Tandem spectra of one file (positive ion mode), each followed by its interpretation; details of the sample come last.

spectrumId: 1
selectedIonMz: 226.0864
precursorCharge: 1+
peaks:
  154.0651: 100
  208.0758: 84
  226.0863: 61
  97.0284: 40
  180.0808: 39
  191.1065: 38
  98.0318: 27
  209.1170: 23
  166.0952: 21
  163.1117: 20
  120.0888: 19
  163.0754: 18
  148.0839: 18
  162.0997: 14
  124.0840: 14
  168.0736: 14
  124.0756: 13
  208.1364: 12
Likely formula C14H11NO2 ([M+H]+, ion C14H12NO2+). RT = 5.7 min

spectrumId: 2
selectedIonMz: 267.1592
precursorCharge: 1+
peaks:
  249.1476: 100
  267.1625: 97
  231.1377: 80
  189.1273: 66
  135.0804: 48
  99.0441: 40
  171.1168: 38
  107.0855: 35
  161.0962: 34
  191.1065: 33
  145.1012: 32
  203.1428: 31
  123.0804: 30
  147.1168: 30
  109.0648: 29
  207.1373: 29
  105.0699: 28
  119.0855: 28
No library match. Ranked ion formulas (unconfirmed): C15H23O4+ (score 0.96, explains 87%). Assuming C15H23O4+: main product ions: 249.1476 C15H21O3+, 231.1377 C15H19O2+, 207.1373 C13H19O2+, 203.1428 C14H19O+, 191.1065 C12H15O2+, 189.1273 C13H17O+, 171.1168 C13H15+, 161.0962 C11H13O+, 147.1168 C11H15+, 145.1012 C11H13+, 135.0804 C9H11O+, 123.0804 C8H11O+, 119.0855 C9H11+, 109.0648 C7H9O+, 107.0855 C8H11+, 105.0699 C8H9+, 99.0441 C5H7O2+. Neutral losses: H2O to 249.1476, 2 H2O to 231.1377, C2H4O2 to 207.1373, CH2O2 + H2O to 203.1428. RT = 4.4 min

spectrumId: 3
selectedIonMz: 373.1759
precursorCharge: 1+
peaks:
  373.1744: 100  # C20H25N2O5+ precursor
  121.0647: 87  # C8H9O+
  269.1287: 48  # C16H17N2O2+
  355.1218: 36
  109.0648: 13  # C7H9O+
  355.1615: 12
  95.0490: 12  # C6H7O+
  311.1389: 12  # C18H19N2O3+ (loss of C2H6O2)
  297.1596: 11  # C18H21N2O2+ (loss of C2H4O3)
  123.0805: 10  # C8H11O+
  93.0698: 10  # C7H9+
  327.1246: 10
  81.0699: 10  # C6H9+
  119.0855: 10  # C9H11+
  107.0855: 10  # C8H11+
  135.0803: 9  # C9H11O+
  356.1093: 9
  105.0697: 9  # C8H9+
Composition C20H25N2O5+; not identified further. This scan alone may not settle the call. Estimated probability 0.97. RT = 5.4 min

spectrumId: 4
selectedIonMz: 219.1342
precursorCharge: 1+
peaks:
  132.1019: 100  # C6H14NO2+ (loss of C3H5NO2)
  86.0965: 60  # C5H12N+
  173.1285: 55  # C8H17N2O2+ (loss of CH2O2)
  201.1240: 10  # C9H17N2O3+ (loss of H2O)
  87.0441: 9  # C4H7O2+
  174.0547: 7
  87.0554: 6  # C3H7N2O+
  201.0661: 6
  202.0495: 6
  173.0710: 5
  201.1025: 5
  191.0812: 5
  175.0982: 5
  128.1066: 4  # C7H14NO+ (loss of C2H5NO3)
  160.0760: 4
  177.1032: 3
  177.0658: 3
  120.0808: 3
Tentatively Serylleucine, CC(C)CC(NC(=O)C(N)CO)C(=O)O or a related isomer (C9H18N2O4, [M+H]+). Class: Carboxylic acids and derivatives. Estimated probability 0.68. RT = 2.1 min.
Candidates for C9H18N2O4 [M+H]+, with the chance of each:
68% Serylleucine, CC(C)CC(NC(=O)C(N)CO)C(=O)O
5% Ser-Ile, CCC(C)C(NC(=O)C(N)CO)C(=O)O
27% something else

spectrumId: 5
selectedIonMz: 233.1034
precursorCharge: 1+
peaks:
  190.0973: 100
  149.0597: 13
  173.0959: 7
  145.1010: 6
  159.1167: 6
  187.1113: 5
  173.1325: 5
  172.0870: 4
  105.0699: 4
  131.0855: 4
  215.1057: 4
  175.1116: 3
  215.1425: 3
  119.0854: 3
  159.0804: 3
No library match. Ranked ion formulas (unconfirmed): C11H13N4O2+ (score 0.93, explains 54%). Assuming C11H13N4O2+: assigned ions: 190.0973 C10H12N3O+, 172.0870 C10H10N3+, 149.0597 C9H9O2+, 105.0699 C8H9+. Neutral losses: HNCO to 190.0973. RT = 6.1 min

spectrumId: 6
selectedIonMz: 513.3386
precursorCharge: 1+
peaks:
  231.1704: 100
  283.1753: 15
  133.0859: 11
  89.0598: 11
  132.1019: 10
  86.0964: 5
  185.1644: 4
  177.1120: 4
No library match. Ranked ion formulas (unconfirmed): C23H49N2O10+ (score 0.22, explains 100%). Low-mass fragments fit 133.0859 C6H13O3+, 132.1019 C6H14NO2+, 89.0598 C4H9O2+. RT = 3.0 min

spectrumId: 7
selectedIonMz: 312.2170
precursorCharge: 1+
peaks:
  277.1435: 100
  277.1797: 84  # C17H25O3+ (loss of H2O + NH3)
  295.1903: 79  # C17H27O4+ (loss of NH3)
  193.0494: 72
  245.1535: 64  # C16H21O2+ (loss of CH9NO2)
  294.2145: 62
  175.1481: 59  # C13H19+
  107.0855: 59  # C8H11+
  119.0856: 57  # C9H11+
  121.1011: 56
  95.0855: 54  # C7H11+
  81.0700: 53  # C6H9+
  185.1324: 52  # C14H17+
  207.1013: 52
  133.1011: 50  # C10H13+
  159.1167: 49  # C12H15+
  109.0648: 48  # C7H9O+
  145.1013: 46  # C11H13+
Tentative composition C17H30NO4+. Estimated probability 0.86. RT = 8.7 min

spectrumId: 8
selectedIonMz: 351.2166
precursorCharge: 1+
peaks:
  109.1011: 100  # C8H13+
  351.2151: 72  # C20H31O5+ precursor
  333.1689: 56
  107.0854: 50  # C8H11+
  333.2056: 49  # C20H29O4+ (loss of H2O)
  109.0647: 48  # C7H9O+
  99.0440: 43  # C5H7O2+
  95.0855: 42  # C7H11+
  305.1745: 42  # C18H25O4+ (loss of C2H6O)
  135.0802: 41  # C9H11O+
  123.0803: 40  # C8H11O+
  119.0853: 40  # C9H11+
  93.0698: 40  # C7H9+
  133.1011: 39  # C10H13+
  121.1011: 39
  149.0959: 39  # C10H13O+
  151.0753: 38  # C9H11O2+
  315.1955: 36  # C20H27O3+ (loss of 2 H2O)
Likely formula C20H30O5 ([M+H]+, ion C20H31O5+). Estimated probability 0.84. RT = 7.0 min

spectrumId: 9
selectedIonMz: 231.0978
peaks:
  116.0706: 100  # C5H10NO2+
  196.0605: 71  # C9H10NO4+ (loss of H2O + NH3)
  171.0764: 36  # C7H11N2O3+ (loss of C2H4O2)
  88.0394: 29  # C3H6NO2+
  231.0977: 24  # C9H15N2O5+ precursor
  213.0869: 18  # C9H13N2O4+ (loss of H2O)
  197.0638: 12
  125.0708: 9  # C6H9N2O+
  195.0764: 6  # C9H11N2O3+ (loss of 2 H2O)
  214.0708: 5  # C9H12NO5+ (loss of NH3)
  185.0920: 5  # C8H13N2O3+ (loss of CH2O2)
  172.0801: 4
  214.0902: 4
  168.0655: 3
Tentatively Aspartyl-proline, NC(CC(=O)O)C(=O)N1CCCC1C(=O)O or a related isomer (C9H14N2O5, [M+H]+). Class: Carboxylic acids and derivatives. Estimated probability 0.66. RT = 0.9 min.
Candidates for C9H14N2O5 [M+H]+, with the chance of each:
66% Aspartyl-proline, NC(CC(=O)O)C(=O)N1CCCC1C(=O)O
34% something else

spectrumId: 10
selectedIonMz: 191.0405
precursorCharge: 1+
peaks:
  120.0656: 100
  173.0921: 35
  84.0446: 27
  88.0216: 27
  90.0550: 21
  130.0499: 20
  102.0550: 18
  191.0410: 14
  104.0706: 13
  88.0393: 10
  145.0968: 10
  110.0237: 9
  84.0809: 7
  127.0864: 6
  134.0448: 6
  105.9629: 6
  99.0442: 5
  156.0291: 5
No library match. No formula scored well. Low-mass fragments fit 130.0499 C5H8NO3+, 120.0656 C4H10NO3+. RT = 0.7 min

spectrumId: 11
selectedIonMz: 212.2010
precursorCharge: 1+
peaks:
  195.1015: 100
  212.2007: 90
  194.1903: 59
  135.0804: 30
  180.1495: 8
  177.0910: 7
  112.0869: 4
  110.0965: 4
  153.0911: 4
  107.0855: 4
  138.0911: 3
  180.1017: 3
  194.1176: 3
Tentative composition C13H26NO+. This spectrum alone may not be enough to confirm it. RT = 5.0 min

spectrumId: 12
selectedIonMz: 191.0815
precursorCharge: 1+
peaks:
  191.0816: 100  # C10H11N2O2+ precursor
  147.0553: 56  # C8H7N2O+ (loss of C2H4O)
  173.0710: 50  # C10H9N2O+ (loss of H2O)
  86.0965: 17
  163.0868: 2  # C9H11N2O+ (loss of CO)
  145.1012: 2
  116.1070: 2
Tentative composition C10H11N2O2+. Estimated probability 0.74. RT = 3.7 min

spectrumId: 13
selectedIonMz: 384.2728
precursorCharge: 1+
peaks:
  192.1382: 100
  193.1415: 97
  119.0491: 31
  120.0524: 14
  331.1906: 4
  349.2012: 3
Tentative composition C24H35N2O2+. What was isolated is the M+1 isotope of that ion. Estimated probability 0.67. RT = 7.8 min

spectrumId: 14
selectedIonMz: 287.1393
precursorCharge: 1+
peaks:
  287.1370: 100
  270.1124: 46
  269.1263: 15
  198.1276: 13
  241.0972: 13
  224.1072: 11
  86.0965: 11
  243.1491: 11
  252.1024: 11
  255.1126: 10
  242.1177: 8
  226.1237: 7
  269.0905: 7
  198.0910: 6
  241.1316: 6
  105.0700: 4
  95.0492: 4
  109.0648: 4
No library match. No formula scored well. Neutral losses: NH3 to 270.1124, H2O + NH3 to 252.1024, CO2 to 243.1491, C2H6O to 241.0972. Low-mass fragments fit 109.0648 C7H9O+, 105.0700 C8H9+, 95.0492 C6H7O+, 86.0965 C5H12N+. RT = 4.4 min

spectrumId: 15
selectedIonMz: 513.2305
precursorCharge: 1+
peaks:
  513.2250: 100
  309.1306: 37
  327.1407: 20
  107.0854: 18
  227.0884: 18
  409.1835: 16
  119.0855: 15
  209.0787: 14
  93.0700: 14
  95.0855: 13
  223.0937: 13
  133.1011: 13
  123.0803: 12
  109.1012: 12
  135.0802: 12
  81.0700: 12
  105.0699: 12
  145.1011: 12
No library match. No formula scored well. Low-mass fragments fit 145.1011 C11H13+, 135.0802 C9H11O+, 133.1011 C10H13+, 123.0803 C8H11O+, 119.0855 C9H11+, 109.1012 C8H13+, 107.0854 C8H11+, 105.0699 C8H9+, 95.0855 C7H11+, 93.0700 C7H9+, 81.0700 C6H9+. RT = 9.0 min

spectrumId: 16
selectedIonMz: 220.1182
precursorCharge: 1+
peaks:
  90.0550: 100  # C3H8NO2+
  220.1147: 34
  202.1073: 34  # C9H16NO4+ (loss of H2O)
  133.1055: 30
  174.1319: 30
  184.0969: 30  # C9H14NO3+ (loss of 2 H2O)
  156.1020: 24  # C8H14NO2+ (loss of CH2O2 + H2O)
  86.0965: 22  # C5H12N+
  87.0998: 20
  132.1019: 20  # C6H14NO2+ (loss of C3H4O3)
  116.0343: 19  # C4H6NO3+ (piece *C(=O)NCCC(=O)O)
  124.0759: 15  # C7H10NO+ (loss of C2H8O4)
  202.1248: 9
  202.0883: 8
  142.0863: 8  # C7H12NO2+ (loss of C2H6O3)
  103.0755: 8  # C5H11O2+ (piece *C(O)C(C)(C)CO)
  85.0649: 8  # C5H9O+
  98.0237: 7  # C4H4NO2+
[M+H]+ of C9H17NO5, probably pantothenic acid, CC(C)(CO)C(O)C(=O)NCCC(=O)O. Estimated probability 0.77. RT = 1.8 min.
Candidates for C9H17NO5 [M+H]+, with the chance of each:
77% pantothenic acid, CC(C)(CO)C(O)C(=O)NCCC(=O)O
4% 3-[(2,4-dihydroxy-4-methylpentanoyl)amino]propanoic acid, CC(C)(O)CC(O)C(=O)NCCC(=O)O
19% something else

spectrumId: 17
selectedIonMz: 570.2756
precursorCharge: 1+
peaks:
  173.0809: 100  # C8H13O4+
  87.0441: 97  # C4H7O2+
  277.1281: 91  # C12H21O7+
  191.0913: 85  # C8H15O5+
  155.0701: 67  # C8H11O3+
  259.1175: 51  # C12H19O6+
  105.0546: 45  # C4H9O3+
  570.2772: 16  # C24H44NO14+ precursor
  86.0966: 14  # C5H12N+
  236.1500: 11  # C10H22NO5+
  294.1548: 10  # C12H24NO7+
  517.1686: 8
  123.0804: 7  # C8H11O+
  145.1009: 7  # C11H13+
  95.0491: 6  # C6H7O+
  120.0807: 6  # C8H10N+
  109.0648: 6  # C7H9O+
  161.0597: 6  # C10H9O2+
Likely formula C12H20O7 ([2M+NH4]+, ion C24H44NO14+). This ion alone may not settle the call. Estimated probability 0.84. RT = 5.0 min

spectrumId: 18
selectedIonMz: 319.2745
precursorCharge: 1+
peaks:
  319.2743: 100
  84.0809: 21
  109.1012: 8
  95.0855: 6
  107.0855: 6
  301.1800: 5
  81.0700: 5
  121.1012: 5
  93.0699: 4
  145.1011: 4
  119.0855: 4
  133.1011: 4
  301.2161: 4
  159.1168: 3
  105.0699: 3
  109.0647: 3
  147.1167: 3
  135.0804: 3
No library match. Ranked ion formulas (unconfirmed): C20H35N2O+ (score 0.52, explains 90%). The first would be C20H34N2O as [M+H]+. Assuming C20H35N2O+: main product ions: 159.1168 C12H15+, 147.1167 C11H15+, 145.1011 C11H13+, 135.0804 C9H11O+, 133.1011 C10H13+, 119.0855 C9H11+, 109.1012 C8H13+, 109.0647 C7H9O+, 107.0855 C8H11+, 105.0699 C8H9+, 95.0855 C7H11+, 93.0699 C7H9+, 84.0809 C5H10N+, 81.0700 C6H9+. RT = 8.9 min

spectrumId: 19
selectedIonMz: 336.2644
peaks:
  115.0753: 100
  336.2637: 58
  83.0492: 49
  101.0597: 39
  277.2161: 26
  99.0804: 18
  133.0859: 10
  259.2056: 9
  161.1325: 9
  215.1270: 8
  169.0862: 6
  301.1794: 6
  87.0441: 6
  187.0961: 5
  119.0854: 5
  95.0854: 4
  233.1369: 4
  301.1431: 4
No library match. Ranked ion formulas (unconfirmed): C19H34N3O2+ (score 0.43, explains 75%). Low-mass fragments fit 161.1325 C12H17+, 133.0859 C6H13O3+, 115.0753 C6H11O2+, 101.0597 C5H9O2+, 99.0804 C6H11O+, 87.0441 C4H7O2+, 83.0492 C5H7O+. RT = 7.9 min

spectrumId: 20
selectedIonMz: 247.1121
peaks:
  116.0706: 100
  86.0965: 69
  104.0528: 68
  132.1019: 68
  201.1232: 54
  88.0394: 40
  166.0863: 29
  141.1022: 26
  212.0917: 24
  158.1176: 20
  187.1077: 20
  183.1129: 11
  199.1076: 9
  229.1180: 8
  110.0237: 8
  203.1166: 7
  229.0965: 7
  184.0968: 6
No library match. No formula scored well. Low-mass fragments fit 158.1176 C8H16NO2+, 141.1022 C7H13N2O+, 132.1019 C6H14NO2+, 116.0706 C5H10NO2+, 88.0394 C3H6NO2+, 86.0965 C5H12N+. RT = 2.2 min

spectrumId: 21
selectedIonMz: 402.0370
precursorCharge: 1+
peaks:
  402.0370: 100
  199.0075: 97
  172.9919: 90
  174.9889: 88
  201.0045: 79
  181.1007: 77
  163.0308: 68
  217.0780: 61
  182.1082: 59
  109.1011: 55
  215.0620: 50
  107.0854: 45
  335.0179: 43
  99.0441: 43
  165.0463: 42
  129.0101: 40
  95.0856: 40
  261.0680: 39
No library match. No formula scored well. Low-mass fragments fit 109.1011 C8H13+, 107.0854 C8H11+, 99.0441 C5H7O2+, 95.0856 C7H11+. RT = 7.7 min

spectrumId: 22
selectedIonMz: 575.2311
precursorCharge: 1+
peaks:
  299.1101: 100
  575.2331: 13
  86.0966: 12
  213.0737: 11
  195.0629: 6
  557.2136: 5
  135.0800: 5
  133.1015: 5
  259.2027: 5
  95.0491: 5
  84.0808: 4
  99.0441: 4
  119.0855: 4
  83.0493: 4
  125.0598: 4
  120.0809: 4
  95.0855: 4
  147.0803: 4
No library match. No formula scored well. Low-mass fragments fit 135.0800 C9H11O+, 86.0966 C5H12N+. RT = 5.0 min

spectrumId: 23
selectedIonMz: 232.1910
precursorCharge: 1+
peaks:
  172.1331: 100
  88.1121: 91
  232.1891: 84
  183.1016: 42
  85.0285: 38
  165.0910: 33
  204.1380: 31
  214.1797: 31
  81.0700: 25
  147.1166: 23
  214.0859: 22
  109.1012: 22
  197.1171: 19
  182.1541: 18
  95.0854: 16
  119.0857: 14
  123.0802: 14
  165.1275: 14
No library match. No formula scored well. Neutral losses: H2O to 214.1797. Low-mass fragments fit 172.1331 C9H18NO2+, 88.1121 C5H14N+. RT = 5.2 min

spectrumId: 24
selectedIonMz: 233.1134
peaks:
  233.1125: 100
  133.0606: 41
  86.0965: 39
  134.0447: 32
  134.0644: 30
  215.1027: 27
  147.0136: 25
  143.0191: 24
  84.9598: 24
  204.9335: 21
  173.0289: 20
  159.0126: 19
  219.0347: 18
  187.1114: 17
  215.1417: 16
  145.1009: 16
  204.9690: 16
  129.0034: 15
Likely formula C9H16N2O5 ([M+H]+, ion C9H17N2O5+). RT = 0.9 min

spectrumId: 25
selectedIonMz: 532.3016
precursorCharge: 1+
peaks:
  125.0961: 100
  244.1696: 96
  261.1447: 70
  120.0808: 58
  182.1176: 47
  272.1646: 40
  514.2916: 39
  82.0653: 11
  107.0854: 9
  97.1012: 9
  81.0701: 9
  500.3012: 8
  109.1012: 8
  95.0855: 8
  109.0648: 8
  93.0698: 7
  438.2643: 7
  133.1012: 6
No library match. Ranked ion formulas (unconfirmed): C28H42N3O7+ (score 0.83, explains 94%). The first would be C28H41N3O7 as [M+H]+. Assuming C28H42N3O7+: main product ions: 514.2916 C28H40N3O6+, 438.2643 C27H36NO4+, 272.1646 C17H22NO2+, 261.1447 C11H21N2O5+, 244.1696 C16H22NO+, 182.1176 C10H16NO2+, 133.1012 C10H13+, 125.0961 C8H13O+, 120.0808 C8H10N+, 109.1012 C8H13+, 109.0648 C7H9O+, 107.0854 C8H11+, 97.1012 C7H13+, 95.0855 C7H11+, 93.0698 C7H9+, 82.0653 C5H8N+, 81.0701 C6H9+. Neutral losses: H2O to 514.2916. RT = 9.3 min

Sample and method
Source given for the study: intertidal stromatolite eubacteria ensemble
Instrument: Q Exactive
Material: pool water (dissolved organic matter)
Site: S7
Setting: stromatolite barrage pool
Method: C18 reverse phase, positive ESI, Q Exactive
Extract: methanol (100%)
Dataset: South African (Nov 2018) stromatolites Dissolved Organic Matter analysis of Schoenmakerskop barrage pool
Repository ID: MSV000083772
